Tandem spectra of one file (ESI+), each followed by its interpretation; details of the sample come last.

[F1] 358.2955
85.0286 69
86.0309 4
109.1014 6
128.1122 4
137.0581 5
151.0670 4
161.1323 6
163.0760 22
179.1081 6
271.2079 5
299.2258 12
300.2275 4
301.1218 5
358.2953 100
Ion formula C20H40NO4+; adduct and structure open. This scan alone may not settle the call. (p = 0.96). tR 260 s.
Peaks:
- 85.0286 = C4H5O2+
- 109.1014 = C8H13+
- 161.1323 = C12H17+
- 163.0760 = C10H11O2+
- 179.1081 = C11H15O2+
- 358.2953 = precursor

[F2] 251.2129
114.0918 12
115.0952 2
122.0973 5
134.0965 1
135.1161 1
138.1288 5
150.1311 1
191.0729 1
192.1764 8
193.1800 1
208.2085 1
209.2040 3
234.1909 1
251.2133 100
C15H27N2O+; most likely C15H26N2O as [M+H]+. No structure assigned. This scan alone may not settle the call. (p = 0.71). tR 260 s.
Chance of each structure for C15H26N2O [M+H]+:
- 7,15-diazatetracyclo[7.7.1.02,7.010,15]heptadecan-4-ol, OC1CCN2CC3CC(CN4CCCCC34)C2C1, p=6%
- spartein-5-ol, OC1CCCN2CC3CC(CN4CCCCC34)C12, p=5%
- other, p=89%
Peaks:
- 114.0918 = C6H12NO+
- 122.0973 = C8H12N+
- 134.0965 = C9H12N+
- 138.1288 = C9H16N+
- 192.1764 = C13H22N+ (loss of C2H5NO)
- 251.2133 = precursor

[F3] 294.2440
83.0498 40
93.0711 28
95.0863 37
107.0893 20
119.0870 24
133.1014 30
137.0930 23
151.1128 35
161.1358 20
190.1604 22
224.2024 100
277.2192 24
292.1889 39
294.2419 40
Ion formula C18H32NO2+; adduct and structure open. tR 254 s.

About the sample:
Source: Homo sapiens
Instrument: maXis
Cesarean delivery: No
Clinical group: rotavirus vaccine responder
Extract: 90% ethanol
Treatment: antibiotic use: Never
Material: stool
Data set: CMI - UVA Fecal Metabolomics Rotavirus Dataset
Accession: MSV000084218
